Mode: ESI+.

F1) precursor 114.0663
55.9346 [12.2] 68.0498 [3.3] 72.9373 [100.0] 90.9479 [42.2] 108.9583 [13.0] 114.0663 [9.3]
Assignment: Ion formula probably C4H8N3O+. This scan alone may not settle the call. Much of the strong signal is not assigned to this ion. tR 242 s.

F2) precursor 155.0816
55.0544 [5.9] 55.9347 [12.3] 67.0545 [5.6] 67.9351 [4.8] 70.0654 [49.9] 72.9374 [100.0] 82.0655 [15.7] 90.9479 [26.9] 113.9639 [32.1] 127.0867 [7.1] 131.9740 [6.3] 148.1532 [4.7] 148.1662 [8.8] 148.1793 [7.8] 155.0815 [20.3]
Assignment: Ion formula probably C7H11N2O2+. Much of the strong signal is not assigned to this ion. tR 248 s.

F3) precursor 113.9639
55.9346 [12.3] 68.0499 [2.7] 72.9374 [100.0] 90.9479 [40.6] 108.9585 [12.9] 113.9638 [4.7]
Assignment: Probably not a sample metabolite as such: iron adduct ion, FeC2H4NO+. (p = 0.97). tR 239 s.

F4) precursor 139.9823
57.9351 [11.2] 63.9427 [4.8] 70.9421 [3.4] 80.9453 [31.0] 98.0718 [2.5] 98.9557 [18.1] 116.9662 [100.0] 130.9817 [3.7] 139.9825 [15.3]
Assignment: Likely inorganic or metal-containing ion. (p = 0.80). tR 248 s.

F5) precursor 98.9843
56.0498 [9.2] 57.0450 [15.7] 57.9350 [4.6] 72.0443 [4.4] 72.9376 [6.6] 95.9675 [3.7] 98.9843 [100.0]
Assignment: Formula: undetermined. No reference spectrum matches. tR 244 s.

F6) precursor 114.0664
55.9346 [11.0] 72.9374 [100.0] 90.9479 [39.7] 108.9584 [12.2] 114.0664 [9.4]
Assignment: Ion formula probably C4H8N3O+. This scan alone may not settle the call. Much of the strong signal is not assigned to this ion. tR 249 s.

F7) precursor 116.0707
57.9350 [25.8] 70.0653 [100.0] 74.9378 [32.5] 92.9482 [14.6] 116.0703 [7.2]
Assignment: [M+H]+ of C5H9NO2, probably Proline, O=C(O)C1CCCN1. Likely class: Carboxylic acids and derivatives. (p = 0.90). tR 245 s.
Peak formulas, by exact mass: 70.0653: C4H8N+ pyrrolinium (proline/pyrrolidine immonium) | 116.0703: C5H10NO2+ (precursor)
Structure candidates for C5H9NO2 [M+H]+, most likely first: Proline, O=C(O)C1CCCN1 0.90 | something else 0.10

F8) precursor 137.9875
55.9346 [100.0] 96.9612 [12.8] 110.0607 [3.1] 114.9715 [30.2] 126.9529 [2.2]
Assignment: Likely inorganic or metal-containing ion. (p = 0.80). tR 248 s.

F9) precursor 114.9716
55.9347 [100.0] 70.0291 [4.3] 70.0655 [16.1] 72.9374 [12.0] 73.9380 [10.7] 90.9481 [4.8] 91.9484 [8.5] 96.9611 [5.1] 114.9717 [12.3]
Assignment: Likely inorganic or metal-containing ion. (p = 0.80). tR 247 s.

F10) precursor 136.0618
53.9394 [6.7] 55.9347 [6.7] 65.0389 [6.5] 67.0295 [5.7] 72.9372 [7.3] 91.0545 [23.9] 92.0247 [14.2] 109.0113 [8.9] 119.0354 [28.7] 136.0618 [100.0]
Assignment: Ion formula C5H6N5+; adduct and structure open. tR 243 s.

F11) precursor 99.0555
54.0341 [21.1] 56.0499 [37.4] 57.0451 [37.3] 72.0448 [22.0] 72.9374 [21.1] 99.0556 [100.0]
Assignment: Likely formula C4H6N2O ([M+H]+, ion C4H7N2O+). (p = 0.87). tR 239 s.
Peak formulas, by exact mass: 54.0341: C3H4N+ | 56.0499: C3H6N+ | 57.0451: C2H5N2+ | 72.0448: C3H6NO+ | 99.0556: C4H7N2O+ (precursor)

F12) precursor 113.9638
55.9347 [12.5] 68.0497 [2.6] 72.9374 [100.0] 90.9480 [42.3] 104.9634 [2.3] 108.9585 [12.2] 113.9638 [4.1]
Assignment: Likely inorganic or metal-containing ion. (p = 0.80). tR 246 s.

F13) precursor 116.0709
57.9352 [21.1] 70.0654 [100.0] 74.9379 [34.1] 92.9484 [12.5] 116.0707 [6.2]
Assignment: [M+H]+ of C5H9NO2, probably Proline, O=C(O)C1CCCN1. Likely class: Carboxylic acids and derivatives. (p = 0.90). tR 252 s.
Peak formulas, by exact mass: 70.0654: C4H8N+ pyrrolinium (proline/pyrrolidine immonium) | 116.0707: C5H10NO2+ (precursor)
Structure candidates for C5H9NO2 [M+H]+, most likely first: Proline, O=C(O)C1CCCN1 0.90 | something else 0.10

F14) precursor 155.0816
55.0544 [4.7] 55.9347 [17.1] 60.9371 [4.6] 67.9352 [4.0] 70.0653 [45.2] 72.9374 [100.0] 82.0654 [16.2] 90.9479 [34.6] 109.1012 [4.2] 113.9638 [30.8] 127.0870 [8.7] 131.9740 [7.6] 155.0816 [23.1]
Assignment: Ion formula probably C7H11N2O2+. Much of the strong signal is not assigned to this ion. tR 241 s.

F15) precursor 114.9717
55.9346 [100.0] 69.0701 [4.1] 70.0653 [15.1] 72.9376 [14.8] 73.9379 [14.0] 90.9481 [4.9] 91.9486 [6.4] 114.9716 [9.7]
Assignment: Likely inorganic or metal-containing ion. (p = 0.80). tR 240 s.

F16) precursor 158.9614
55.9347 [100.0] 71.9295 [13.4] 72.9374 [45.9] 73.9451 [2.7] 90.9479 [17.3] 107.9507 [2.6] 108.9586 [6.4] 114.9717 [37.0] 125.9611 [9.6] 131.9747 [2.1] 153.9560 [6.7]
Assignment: Likely inorganic or metal-containing ion. (p = 0.80). tR 248 s.

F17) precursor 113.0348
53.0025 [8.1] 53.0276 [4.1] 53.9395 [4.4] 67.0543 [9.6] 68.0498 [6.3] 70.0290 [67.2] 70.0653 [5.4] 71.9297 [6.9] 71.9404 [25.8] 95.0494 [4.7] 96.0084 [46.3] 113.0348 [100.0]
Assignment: [M+H]+ of C4H4N2O2, probably Uracil, O=c1cc[nH]c(=O)[nH]1. Likely class: Diazines. (p = 0.71). tR 241 s.
Peak formulas, by exact mass: 53.0025: C3HO+ | 70.0290: C3H4NO+ | 96.0084: C4H2NO2+ | 113.0348: C4H5N2O2+ (precursor)
Structure candidates for C4H4N2O2 [M+H]+, most likely first: Uracil, O=c1cc[nH]c(=O)[nH]1 0.71 | 4-iminooxazin-3-one, N=c1cco[nH]c1=O 0.04 | something else 0.25

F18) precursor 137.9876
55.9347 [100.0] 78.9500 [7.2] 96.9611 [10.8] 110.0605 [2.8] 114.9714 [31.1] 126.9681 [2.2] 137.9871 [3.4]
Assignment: Likely inorganic or metal-containing ion. (p = 0.80). tR 240 s.

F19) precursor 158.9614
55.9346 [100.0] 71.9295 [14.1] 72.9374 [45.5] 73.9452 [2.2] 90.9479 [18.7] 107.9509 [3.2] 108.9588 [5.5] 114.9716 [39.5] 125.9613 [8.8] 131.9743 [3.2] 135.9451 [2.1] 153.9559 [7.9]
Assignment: Likely inorganic or metal-containing ion. (p = 0.80). tR 242 s.

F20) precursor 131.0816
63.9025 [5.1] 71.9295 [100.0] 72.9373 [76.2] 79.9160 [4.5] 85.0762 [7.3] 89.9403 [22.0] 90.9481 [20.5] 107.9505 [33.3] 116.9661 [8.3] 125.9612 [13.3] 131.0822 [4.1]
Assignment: Likely inorganic or metal-containing ion. (p = 0.80). tR 243 s.

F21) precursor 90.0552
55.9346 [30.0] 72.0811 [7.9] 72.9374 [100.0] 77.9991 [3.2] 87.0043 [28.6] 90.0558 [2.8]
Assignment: Ion formula probably C3H8NO2+. Much of the strong signal is not assigned to this ion. tR 242 s.

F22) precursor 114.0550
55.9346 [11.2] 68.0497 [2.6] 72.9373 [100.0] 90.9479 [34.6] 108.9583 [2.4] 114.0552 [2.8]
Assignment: Ion formula probably C5H8NO2+. Much of the strong signal is not assigned to this ion. tR 246 s.

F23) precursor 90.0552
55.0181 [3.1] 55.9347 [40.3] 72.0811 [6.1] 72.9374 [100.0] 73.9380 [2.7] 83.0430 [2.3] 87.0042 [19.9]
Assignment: Ion formula probably C3H8NO2+. Much of the strong signal is not assigned to this ion. tR 249 s.

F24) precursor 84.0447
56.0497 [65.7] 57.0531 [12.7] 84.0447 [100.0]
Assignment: Ion formula probably C4H6NO+. (p = 0.71). tR 240 s.
Peak formulas, by exact mass: 56.0497: C3H6N+ | 84.0447: C4H6NO+ (precursor)

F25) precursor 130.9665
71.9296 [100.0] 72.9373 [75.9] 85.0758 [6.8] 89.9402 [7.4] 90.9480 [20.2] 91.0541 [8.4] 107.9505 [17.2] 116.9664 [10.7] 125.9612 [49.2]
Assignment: Likely inorganic or metal-containing ion. (p = 0.80). tR 249 s.

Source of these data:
MS platform: Orbitrap Fusion Lumos
Preparation in this study: Orbitrap Fusion Lumos LC-MS/MS of authentic standards for comparison with mushroom extract.
Study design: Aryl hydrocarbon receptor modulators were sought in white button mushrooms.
Run type: standard
Material: benzothiazole
Data set: Isolation and Identification of Aryl Hydrocarbon Receptor Modulators in White Button Mushrooms (Agaricus bisporus)
Repository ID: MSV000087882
